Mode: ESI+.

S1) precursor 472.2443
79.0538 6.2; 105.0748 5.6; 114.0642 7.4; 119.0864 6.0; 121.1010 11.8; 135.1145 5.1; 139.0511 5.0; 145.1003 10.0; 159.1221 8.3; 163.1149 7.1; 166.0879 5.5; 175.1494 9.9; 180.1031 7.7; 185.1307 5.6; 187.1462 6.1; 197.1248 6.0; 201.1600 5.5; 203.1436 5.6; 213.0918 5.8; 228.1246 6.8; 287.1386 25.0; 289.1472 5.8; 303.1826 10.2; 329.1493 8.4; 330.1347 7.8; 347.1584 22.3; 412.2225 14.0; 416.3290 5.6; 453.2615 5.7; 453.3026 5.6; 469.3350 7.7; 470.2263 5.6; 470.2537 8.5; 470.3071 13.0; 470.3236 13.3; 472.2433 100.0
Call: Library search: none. No formula scored well. Losses from the precursor: C2H4O2 to 412.2225. Fragments with one fitting formula: 121.1010 C9H13+, 119.0864 C9H11+. Eluted at 4.1 min.

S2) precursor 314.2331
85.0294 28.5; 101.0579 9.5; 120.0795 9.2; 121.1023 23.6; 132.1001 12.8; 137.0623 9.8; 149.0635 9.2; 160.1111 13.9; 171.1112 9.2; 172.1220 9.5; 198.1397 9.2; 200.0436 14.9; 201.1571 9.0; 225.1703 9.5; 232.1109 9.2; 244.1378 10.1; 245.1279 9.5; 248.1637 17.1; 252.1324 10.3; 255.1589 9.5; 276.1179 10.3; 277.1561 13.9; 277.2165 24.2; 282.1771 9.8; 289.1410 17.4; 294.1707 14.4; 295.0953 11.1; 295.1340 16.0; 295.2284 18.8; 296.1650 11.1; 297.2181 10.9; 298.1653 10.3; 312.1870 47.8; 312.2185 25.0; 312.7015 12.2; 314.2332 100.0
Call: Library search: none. No formula scored well. Losses from the precursor: C3H9N to 255.1589. Fragments with one fitting formula: 121.1023 C9H13+, 85.0294 C4H5O2+. Eluted at 4.1 min.

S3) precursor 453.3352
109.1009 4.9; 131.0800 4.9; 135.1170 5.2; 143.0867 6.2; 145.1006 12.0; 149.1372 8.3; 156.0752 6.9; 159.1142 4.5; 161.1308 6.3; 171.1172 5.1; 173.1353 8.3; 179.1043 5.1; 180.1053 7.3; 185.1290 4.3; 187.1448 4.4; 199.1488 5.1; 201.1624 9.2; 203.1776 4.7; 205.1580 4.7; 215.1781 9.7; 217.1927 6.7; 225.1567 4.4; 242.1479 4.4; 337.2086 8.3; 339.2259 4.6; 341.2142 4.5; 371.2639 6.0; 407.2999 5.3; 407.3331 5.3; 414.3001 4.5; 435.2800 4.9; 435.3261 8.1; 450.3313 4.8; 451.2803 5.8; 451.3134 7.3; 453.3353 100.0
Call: The ion is C30H45O3+. Eluted at 4.1 min.

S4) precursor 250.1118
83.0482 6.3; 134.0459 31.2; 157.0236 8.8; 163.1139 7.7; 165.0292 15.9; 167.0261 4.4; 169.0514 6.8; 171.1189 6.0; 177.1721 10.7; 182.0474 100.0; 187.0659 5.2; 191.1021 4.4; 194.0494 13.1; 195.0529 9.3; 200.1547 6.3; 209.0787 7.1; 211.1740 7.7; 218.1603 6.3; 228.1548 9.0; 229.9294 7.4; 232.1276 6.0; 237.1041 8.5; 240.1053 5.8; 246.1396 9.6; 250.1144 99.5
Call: The ion is C11H16N5S+. This scan alone may not settle the call. Eluted at 4.1 min.

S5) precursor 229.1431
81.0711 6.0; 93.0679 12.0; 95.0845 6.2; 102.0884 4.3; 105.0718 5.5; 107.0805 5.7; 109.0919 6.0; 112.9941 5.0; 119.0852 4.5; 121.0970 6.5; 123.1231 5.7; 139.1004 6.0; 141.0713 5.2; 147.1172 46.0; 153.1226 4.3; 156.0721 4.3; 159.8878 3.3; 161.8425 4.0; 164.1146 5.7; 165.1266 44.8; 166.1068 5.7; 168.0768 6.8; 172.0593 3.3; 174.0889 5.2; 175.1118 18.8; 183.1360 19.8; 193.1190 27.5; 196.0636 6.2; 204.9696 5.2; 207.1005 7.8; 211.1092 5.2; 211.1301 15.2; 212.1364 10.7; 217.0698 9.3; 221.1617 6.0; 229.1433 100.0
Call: C12H21O4+; most likely C12H20O4 as [M+H]+. No structure assigned. Eluted at 4.1 min.

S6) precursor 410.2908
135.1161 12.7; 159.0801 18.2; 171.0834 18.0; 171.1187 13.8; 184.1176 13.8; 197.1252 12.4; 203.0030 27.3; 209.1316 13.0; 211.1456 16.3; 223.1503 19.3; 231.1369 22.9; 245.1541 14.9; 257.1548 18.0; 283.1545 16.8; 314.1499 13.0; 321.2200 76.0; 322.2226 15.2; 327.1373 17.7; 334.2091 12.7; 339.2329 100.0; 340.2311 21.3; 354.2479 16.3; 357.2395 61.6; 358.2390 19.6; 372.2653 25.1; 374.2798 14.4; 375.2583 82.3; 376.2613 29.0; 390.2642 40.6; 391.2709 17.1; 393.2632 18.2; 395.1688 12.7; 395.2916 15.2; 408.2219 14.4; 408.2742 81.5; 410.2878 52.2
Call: [M+NH4]+ of C23H36O5; best candidate, uncertain: CCCC1(C(O)CC=CC2C(O)CC(=O)C2CC=CCCCC(=O)O)CCC1. Eluted at 4.3 min.

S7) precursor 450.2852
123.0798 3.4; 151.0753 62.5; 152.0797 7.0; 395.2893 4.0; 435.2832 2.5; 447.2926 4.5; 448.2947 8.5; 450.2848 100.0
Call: Best ion formula, uncertain: C25H40NO6+. Estimated probability 0.80. Eluted at 4.3 min.
Peaks:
  123.0798: C8H11O+
  151.0753: C9H11O2+
  450.2848: C25H40NO6+ precursor

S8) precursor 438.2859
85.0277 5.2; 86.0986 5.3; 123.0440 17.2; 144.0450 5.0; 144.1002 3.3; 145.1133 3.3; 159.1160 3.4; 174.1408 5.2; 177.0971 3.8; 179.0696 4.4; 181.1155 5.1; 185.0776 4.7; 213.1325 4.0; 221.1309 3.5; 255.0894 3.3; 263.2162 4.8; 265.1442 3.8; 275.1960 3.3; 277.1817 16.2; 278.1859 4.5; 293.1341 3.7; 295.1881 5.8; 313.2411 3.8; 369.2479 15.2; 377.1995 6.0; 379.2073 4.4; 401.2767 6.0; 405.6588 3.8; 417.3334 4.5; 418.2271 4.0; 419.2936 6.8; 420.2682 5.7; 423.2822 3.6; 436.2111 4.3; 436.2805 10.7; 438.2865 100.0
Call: Best ion formula, uncertain: C24H40NO6+. This scan alone may not settle the call. Eluted at 4.4 min.

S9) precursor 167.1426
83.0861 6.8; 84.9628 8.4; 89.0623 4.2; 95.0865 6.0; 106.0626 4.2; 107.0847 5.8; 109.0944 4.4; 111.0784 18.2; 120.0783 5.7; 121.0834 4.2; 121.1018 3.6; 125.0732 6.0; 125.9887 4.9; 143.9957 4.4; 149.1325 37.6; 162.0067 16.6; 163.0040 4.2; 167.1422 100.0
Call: C11H19O+; most likely C11H18O as [M+H]+. No structure assigned. Eluted at 4.5 min.

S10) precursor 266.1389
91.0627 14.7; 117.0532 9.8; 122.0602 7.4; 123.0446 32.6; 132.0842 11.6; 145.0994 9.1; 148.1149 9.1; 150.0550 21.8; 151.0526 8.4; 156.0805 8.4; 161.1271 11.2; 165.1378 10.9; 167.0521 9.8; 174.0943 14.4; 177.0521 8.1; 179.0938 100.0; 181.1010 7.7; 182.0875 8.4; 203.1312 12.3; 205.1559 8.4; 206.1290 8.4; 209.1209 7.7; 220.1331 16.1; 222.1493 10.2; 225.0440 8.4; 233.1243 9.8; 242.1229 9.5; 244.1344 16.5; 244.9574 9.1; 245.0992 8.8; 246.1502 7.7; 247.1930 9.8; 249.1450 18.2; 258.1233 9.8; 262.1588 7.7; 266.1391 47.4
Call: Best ion formula, uncertain: C14H20NO4+. Estimated probability 0.84. Eluted at 4.5 min.
Peaks:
  122.0602: C7H8NO+
  123.0446: C7H7O2+
  150.0550: C8H8NO2+
  156.0805: C11H10N+
  220.1331: C13H18NO2+ (CH2O2 lost)
  222.1493: C13H20NO2+ (CO2 lost)
  266.1391: C14H20NO4+ precursor

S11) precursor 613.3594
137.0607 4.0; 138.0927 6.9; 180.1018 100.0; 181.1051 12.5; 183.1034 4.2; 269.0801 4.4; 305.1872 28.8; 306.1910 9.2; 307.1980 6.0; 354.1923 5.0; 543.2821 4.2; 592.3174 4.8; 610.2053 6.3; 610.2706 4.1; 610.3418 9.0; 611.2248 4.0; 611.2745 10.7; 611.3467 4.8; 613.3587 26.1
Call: Best ion formula, uncertain: C33H49N4O7+. Likely class: Tetrapyrroles and derivatives. Estimated probability 0.61. Eluted at 4.6 min.
Peaks:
  137.0607: C8H9O2+
  138.0927: C8H12NO+
  180.1018: C10H14NO2+
  305.1872: C17H25N2O3+
  307.1980: C12H27N4O5+
  354.1923: C18H28NO6+
  543.2821: C28H39N4O7+ (C5H10 lost)
  613.3587: C33H49N4O7+ precursor

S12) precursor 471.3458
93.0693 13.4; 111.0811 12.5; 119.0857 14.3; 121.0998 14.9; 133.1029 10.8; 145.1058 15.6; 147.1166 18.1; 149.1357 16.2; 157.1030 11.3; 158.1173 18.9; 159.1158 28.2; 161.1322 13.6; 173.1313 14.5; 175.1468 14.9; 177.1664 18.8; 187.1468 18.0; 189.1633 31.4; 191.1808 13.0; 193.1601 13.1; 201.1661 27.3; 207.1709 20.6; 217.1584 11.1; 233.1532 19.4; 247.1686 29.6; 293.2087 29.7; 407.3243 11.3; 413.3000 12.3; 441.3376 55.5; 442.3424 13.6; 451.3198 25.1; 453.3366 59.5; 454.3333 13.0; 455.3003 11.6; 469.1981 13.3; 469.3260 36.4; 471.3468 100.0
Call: C30H47O4+; most likely C30H46O4 as [M+H]+. No structure assigned. Estimated probability 0.84. Eluted at 4.6 min.
Peaks:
  93.0693: C7H9+
  111.0811: C7H11O+
  119.0857: C9H11+
  147.1166: C11H15+
  159.1158: C12H15+
  161.1322: C12H17+
  173.1313: C13H17+
  175.1468: C13H19+
  187.1468: C14H19+
  189.1633: C14H21+
  191.1808: C14H23+
  193.1601: C13H21O+
  217.1584: C15H21O+
  233.1532: C15H21O2+
  247.1686: C16H23O2+
  441.3376: C29H45O3+ (CH2O lost)
  453.3366: C30H45O3+ (H2O lost)
  471.3468: C30H47O4+ precursor

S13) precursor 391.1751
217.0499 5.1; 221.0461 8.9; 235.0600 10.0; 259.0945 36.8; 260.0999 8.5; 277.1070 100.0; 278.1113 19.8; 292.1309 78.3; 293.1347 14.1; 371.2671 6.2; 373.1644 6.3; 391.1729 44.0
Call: Best ion formula, uncertain: C21H27O7+. Estimated probability 0.64. Eluted at 4.6 min.
Peaks:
  217.0499: C12H9O4+
  221.0461: C11H9O5+
  235.0600: C12H11O5+
  259.0945: C15H15O4+
  277.1070: C15H17O5+
  373.1644: C21H25O6+ (H2O lost)
  391.1729: C21H27O7+ precursor

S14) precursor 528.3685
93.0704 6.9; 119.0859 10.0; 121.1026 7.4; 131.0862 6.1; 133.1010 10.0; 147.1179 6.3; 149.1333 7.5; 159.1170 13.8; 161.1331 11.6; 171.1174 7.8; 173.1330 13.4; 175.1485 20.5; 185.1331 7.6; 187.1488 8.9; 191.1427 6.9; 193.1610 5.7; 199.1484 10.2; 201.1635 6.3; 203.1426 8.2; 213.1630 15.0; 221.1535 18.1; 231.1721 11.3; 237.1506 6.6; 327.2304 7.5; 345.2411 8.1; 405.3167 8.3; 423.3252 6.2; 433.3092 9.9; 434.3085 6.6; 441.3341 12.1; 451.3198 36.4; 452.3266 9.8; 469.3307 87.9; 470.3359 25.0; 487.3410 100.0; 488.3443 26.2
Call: Best ion formula, uncertain: C32H50NO5+. Estimated probability 0.56. Eluted at 4.6 min.
Peaks:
  93.0704: C7H9+
  119.0859: C9H11+
  121.1026: C9H13+
  131.0862: C10H11+
  133.1010: C10H13+
  147.1179: C11H15+
  149.1333: C11H17+
  159.1170: C12H15+
  161.1331: C12H17+
  171.1174: C13H15+
  173.1330: C13H17+
  175.1485: C13H19+
  185.1331: C14H17+
  187.1488: C14H19+
  191.1427: C13H19O+
  199.1484: C15H19+
  201.1635: C15H21+
  203.1426: C14H19O+
  213.1630: C16H21+
  221.1535: C14H21O2+
  327.2304: C22H31O2+
  345.2411: C22H33O3+
  405.3167: C29H41O+
  423.3252: C29H43O2+
  433.3092: C30H41O2+ (C2H9NO3 lost)
  434.3085: C29H40NO2+ (C3H10O3 lost)
  441.3341: C29H45O3+ (C3H5NO2 lost)
  451.3198: C30H43O3+ (C2H7NO2 lost)
  469.3307: C30H45O4+ (C2H5NO lost)
  487.3410: C30H47O5+ (C2H3N lost)

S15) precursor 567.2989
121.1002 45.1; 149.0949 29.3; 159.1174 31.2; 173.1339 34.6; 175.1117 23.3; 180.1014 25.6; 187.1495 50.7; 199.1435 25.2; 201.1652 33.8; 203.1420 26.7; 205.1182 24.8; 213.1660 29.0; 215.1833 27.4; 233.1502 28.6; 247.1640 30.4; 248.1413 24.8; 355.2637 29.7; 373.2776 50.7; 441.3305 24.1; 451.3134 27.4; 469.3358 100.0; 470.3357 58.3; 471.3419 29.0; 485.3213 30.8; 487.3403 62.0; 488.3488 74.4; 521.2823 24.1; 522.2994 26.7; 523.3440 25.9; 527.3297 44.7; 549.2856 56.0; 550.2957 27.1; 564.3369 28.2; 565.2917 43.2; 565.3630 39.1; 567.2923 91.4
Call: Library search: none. No formula scored well. Losses from the precursor: SO3 to 487.3403. Fragments with one fitting formula: 159.1174 C12H15+. Eluted at 4.6 min.

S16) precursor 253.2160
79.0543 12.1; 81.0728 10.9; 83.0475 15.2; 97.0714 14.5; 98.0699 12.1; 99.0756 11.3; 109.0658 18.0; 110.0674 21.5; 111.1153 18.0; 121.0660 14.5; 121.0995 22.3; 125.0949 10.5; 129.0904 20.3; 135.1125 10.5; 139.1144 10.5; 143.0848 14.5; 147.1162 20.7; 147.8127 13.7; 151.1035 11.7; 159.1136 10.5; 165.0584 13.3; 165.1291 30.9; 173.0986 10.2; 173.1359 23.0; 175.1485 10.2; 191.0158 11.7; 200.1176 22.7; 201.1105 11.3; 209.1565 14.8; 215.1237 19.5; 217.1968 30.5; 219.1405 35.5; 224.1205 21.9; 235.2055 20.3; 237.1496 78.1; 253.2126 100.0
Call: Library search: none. No formula scored well. Losses from the precursor: H2O to 235.2055. Fragments with one fitting formula: 109.0658 C7H9O+, 79.0543 C6H7+. Eluted at 4.7 min.

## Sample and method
Source: Mus musculus
Instrument: maXis
Treatment: Streptococcus with PIC
Material: cecum
Data set: CalTech murine model autism study
Keywords: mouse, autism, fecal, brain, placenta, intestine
